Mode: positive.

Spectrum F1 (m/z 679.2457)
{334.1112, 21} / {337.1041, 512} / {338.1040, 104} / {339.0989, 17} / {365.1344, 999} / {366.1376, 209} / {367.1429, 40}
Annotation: Formula candidates: C29H43O18+ 0.35. RT 2.8 min.

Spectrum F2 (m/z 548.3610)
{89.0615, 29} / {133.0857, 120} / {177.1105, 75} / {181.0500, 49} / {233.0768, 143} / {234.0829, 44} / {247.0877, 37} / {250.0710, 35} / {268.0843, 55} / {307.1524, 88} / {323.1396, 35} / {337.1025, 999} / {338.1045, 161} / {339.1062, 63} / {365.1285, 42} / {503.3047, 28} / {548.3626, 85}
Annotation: Best ion formula, uncertain: C24H54NO12+. A better scan would help confirm this. Some main peaks are unassigned, so the spectrum may be mixed. RT 3.2 min.

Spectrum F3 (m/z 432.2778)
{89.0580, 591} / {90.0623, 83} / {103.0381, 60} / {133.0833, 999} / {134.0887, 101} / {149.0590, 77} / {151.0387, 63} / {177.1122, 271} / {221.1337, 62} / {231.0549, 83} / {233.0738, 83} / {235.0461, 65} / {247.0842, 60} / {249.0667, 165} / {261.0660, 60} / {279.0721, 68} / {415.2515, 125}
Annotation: Composition C18H42NO10+; not identified further. RT 3.0 min.

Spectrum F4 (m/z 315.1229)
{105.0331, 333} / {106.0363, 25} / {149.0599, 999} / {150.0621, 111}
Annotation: [M+H]+ of C18H18O5; best candidate, uncertain: Diethylene glycol dibenzoate, O=C(OCCOCCOC(=O)c1ccccc1)c1ccccc1. RT 0.6 min.
Peaks: 105.0331 C7H5O+; 149.0599 C9H9O2+
Candidates for C18H18O5 [M+H]+, with the chance of each: Diethylene glycol dibenzoate, O=C(OCCOCCOC(=O)c1ccccc1)c1ccccc1: 0.56; something else: 0.44

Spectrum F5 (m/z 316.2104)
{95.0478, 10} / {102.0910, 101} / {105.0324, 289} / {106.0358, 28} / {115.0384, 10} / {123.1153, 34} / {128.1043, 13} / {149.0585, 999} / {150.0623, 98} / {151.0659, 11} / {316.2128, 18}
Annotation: Ion C16H30NO5+, likely [M+H]+ of C16H29NO5; structure open. A better scan would help confirm this. RT 2.4 min.
Peaks: 102.0910 C5H12NO+; 105.0324 C7H5O+; 149.0585 C9H9O2+; 316.2128 C16H30NO5+ precursor
Candidates for C16H29NO5 [M+H]+, with the chance of each: COC(=O)CCC(=O)OCCN1C(C)(C)CC(O)CC1(C)C: 0.09; CC1(C)CC(OC(=O)CCCC(=O)O)CC(C)(C)N1CCO (in silico): 0.03; something else: 0.88

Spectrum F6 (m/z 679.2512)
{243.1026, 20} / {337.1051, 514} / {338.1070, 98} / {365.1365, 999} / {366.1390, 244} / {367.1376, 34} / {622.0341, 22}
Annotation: Formula candidates: C40H39O10+ 0.11. RT 0.1 min.

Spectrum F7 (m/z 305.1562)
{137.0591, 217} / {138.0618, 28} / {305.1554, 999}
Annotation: Likely Hexaethylene glycol, OCCOCCOCCOCCOCCOCCO (C12H26O7, [M+Na]+). Another ion of the same compound would help confirm this. RT 2.0 min.

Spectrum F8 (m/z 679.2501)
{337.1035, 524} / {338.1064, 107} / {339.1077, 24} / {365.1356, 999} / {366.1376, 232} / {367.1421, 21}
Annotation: Formula candidates: C29H43O18+ 0.09. RT 1.2 min.

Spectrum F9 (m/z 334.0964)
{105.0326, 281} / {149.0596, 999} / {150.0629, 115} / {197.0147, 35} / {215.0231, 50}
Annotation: No annotation. RT 0.2 min.

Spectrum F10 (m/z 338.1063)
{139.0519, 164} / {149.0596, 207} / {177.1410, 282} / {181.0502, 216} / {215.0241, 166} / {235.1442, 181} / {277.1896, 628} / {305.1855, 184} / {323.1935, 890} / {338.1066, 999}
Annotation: Best ion formula, uncertain: C18H18NaO5+. The selected precursor is its M+1 isotope peak. RT 3.2 min.

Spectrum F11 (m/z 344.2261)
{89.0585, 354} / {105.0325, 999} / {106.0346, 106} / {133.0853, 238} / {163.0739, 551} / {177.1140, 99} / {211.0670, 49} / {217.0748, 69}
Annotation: Likely heptaethylene glycol, OCCOCCOCCOCCOCCOCCOCCO (C14H30O8, [M+NH4]+). Likely class: Organooxygen compounds. RT 2.6 min.
Peaks: 89.0585 C4H9O2+ (piece *CCOCCO); 105.0325 C7H5O+; 133.0853 C6H13O3+ (piece *CCOCCOCCO); 163.0739 C10H11O2+; 177.1140 C8H17O4+ (piece *CCOCCOCCOCCO)
Candidates for C14H30O8 [M+NH4]+, with the chance of each: heptaethylene glycol, OCCOCCOCCOCCOCCOCCOCCO: 0.87; something else: 0.13

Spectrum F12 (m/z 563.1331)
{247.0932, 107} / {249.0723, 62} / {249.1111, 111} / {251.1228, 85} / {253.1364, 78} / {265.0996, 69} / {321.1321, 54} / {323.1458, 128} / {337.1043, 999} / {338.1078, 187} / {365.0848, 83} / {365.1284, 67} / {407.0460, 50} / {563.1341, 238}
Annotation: Tentatively COc1cc(C(=O)OCC2OC(Oc3c(OC)cc(C(=O)O)cc3OC)C(O)C(O)C2O)cc(OC)c1O or a related isomer (C24H28O14, [M+Na]+). Likely class: Tannins. RT 3.2 min.
Peaks: 247.0932 C12H16NaO4+; 563.1341 C24H28NaO14+ precursor
Candidates for C24H28O14 [M+Na]+, with the chance of each: COc1cc(C(=O)OCC2OC(Oc3c(OC)cc(C(=O)O)cc3OC)C(O)C(O)C2O)cc(OC)c1O: 0.24; COc1cc(C(=O)OCC2OC(OC(=O)c3cc(OC)c(O)c(OC)c3)C(O)C(O)C2O)cc(OC)c1O: 0.22; something else: 0.54

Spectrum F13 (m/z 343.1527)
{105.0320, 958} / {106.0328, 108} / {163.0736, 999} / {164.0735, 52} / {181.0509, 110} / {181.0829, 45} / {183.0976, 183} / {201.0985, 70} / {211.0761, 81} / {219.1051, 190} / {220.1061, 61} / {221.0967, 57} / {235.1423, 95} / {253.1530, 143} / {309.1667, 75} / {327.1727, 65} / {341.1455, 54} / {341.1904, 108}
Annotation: Best ion formula, uncertain: C20H23O5+. Some main peaks are unassigned, so the spectrum may be mixed. RT 3.1 min.

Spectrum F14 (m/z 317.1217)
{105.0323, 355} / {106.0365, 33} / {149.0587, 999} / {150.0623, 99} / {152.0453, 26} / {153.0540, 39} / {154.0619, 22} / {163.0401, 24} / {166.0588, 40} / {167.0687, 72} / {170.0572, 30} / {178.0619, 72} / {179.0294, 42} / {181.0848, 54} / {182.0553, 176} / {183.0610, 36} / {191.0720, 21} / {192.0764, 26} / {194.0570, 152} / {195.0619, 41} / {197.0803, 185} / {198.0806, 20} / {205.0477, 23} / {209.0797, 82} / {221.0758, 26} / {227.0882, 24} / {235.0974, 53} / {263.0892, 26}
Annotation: Best ion formula, uncertain: C18H19O5+. The selected precursor is its M+2 isotope peak. RT 2.5 min.

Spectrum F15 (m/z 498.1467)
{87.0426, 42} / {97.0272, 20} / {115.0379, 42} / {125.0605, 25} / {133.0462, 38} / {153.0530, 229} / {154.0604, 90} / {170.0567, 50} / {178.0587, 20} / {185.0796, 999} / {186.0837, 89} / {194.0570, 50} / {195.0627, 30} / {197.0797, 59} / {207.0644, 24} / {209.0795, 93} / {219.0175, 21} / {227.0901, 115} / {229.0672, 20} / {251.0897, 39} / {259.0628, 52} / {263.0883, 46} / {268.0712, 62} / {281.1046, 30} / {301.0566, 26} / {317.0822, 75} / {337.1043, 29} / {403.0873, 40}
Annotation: Best ion formula, uncertain: C19H29N3NaO9S+. Another ion of the same compound would help confirm this. RT 2.5 min.

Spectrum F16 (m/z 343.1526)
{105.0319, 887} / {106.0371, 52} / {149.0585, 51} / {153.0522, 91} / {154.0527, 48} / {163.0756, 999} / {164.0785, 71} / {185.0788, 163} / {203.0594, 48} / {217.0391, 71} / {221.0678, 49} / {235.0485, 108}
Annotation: Ion C20H23O5+, likely [M+H]+ of C20H22O5; structure open. A better scan would help confirm this. RT 2.1 min.
Peaks: 105.0319 C7H5O+; 149.0585 C9H9O2+; 163.0756 C10H11O2+
Candidates for C20H22O5 [M+H]+, with the chance of each: Di(propylene glycol) dibenzoate, CC(COCC(C)OC(=O)c1ccccc1)OC(=O)c1ccccc1: 0.28; 2-(2-benzoyloxypropoxy)propyl benzoate, CC(COC(=O)c1ccccc1)OCC(C)OC(=O)c1ccccc1: 0.16; 3-(3-benzoyloxypropoxy)propyl benzoate, O=C(OCCCOCCCOC(=O)c1ccccc1)c1ccccc1: 0.09; something else: 0.47

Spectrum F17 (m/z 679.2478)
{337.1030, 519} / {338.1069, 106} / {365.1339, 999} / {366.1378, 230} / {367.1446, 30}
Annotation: Formula candidates: C29H43O18+ 0.29. RT 2.2 min.

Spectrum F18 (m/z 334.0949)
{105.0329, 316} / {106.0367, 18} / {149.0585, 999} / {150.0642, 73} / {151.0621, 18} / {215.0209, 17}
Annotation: No annotation. RT 2.0 min.

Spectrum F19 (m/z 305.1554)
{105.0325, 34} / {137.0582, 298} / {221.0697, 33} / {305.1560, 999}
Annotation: Likely Hexaethylene glycol, OCCOCCOCCOCCOCCOCCO (C12H26O7, [M+Na]+). Another ion of the same compound would help confirm this. RT 2.1 min.

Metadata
Organism or sample type: Homo sapiens
MS platform: maXis
Preparation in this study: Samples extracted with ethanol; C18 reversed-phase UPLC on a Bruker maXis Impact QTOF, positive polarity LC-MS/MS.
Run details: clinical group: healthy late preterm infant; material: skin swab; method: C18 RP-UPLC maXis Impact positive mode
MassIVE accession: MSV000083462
